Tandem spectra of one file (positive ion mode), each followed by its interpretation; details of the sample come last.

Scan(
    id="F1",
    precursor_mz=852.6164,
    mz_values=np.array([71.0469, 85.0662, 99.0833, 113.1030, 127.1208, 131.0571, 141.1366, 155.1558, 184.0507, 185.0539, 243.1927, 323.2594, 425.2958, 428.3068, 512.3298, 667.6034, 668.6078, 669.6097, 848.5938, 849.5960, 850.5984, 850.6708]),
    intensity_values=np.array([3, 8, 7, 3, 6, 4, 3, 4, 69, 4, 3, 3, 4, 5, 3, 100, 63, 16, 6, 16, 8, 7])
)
Tentative composition C48H87NO9P+. RT 501 s.
Peak formulas, by exact mass: 668.6078 C45H80O3+•; 667.6034 C45H79O3+

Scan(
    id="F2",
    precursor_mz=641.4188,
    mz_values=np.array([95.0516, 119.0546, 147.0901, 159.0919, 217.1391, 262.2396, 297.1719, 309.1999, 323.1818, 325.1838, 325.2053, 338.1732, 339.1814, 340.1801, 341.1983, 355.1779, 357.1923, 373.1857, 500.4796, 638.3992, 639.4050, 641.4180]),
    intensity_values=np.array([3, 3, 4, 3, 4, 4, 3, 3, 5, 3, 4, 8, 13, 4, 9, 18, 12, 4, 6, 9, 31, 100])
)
Tentative composition C40H58NaO5+. This ion alone may not settle the call. RT 494 s.

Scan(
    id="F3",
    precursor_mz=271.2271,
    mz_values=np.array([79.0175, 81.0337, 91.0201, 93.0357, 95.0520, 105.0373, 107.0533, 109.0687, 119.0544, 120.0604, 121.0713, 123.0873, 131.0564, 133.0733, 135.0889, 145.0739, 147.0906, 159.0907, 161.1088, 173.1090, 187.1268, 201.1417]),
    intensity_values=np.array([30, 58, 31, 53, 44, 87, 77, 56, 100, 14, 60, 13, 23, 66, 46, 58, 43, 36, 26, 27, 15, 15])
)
Unassigned. RT 500 s.

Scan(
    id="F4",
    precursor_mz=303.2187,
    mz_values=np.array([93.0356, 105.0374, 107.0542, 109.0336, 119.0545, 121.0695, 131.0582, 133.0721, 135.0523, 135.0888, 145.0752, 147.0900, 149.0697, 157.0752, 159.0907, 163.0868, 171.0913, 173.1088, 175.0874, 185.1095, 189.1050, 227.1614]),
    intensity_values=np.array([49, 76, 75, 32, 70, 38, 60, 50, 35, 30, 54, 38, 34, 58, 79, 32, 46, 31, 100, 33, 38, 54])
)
Small ions: 171.0913 C11H11N2+. RT 500 s.

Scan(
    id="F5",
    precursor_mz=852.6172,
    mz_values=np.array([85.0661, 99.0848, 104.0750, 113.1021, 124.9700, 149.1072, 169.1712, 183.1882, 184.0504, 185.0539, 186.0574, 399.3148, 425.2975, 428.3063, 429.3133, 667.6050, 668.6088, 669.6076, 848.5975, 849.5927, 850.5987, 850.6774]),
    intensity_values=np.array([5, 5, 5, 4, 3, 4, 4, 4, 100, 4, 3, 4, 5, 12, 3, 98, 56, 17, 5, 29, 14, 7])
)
Tentative composition C48H87NO9P+. RT 497 s.
Peak formulas, by exact mass: 668.6088 C41H83NO3P+

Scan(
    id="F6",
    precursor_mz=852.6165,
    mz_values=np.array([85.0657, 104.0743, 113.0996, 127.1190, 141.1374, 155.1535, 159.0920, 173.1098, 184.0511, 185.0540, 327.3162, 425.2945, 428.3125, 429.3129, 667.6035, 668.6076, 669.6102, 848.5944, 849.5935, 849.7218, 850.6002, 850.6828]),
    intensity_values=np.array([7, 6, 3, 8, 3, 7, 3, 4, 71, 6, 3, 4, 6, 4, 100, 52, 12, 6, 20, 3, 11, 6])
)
Tentative composition C48H87NO9P+. RT 496 s.
Peak formulas, by exact mass: 667.6035 C45H79O3+; 428.3125 C20H47NO6P+; 184.0511 C12H8O2+•; 85.0657 C5H9O+

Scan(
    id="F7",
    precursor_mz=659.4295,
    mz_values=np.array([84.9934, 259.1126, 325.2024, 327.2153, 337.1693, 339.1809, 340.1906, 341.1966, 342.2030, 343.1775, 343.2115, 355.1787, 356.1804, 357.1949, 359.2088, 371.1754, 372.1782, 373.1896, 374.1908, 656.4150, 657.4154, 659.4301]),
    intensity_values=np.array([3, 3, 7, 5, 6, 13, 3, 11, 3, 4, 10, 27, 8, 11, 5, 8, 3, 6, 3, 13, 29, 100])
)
Tentative composition C40H60NaO6+. This scan alone may not settle the call. RT 498 s.

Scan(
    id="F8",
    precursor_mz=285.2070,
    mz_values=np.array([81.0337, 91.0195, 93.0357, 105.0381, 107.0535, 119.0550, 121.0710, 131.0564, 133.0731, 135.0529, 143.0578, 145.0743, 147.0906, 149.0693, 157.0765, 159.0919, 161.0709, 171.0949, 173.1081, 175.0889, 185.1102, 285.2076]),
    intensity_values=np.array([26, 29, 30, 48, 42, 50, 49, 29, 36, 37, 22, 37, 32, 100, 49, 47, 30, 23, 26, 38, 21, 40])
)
Small ions: 157.0765 C10H9N2+, 81.0337 C5H5O+. RT 498 s.

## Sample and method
Sample origin: Sarcophyton trocheliophorum
Acquired on: maXis
Sample metadata: material: soft coral crude extract; latitude and longitude as deposited: 7.70 N, 134.56 E; method: C18 reverse phase, ESI positive, maXis; extract: dichloromethane-methanol (1:1)
Title: Sarcophyton coral samples from Palau
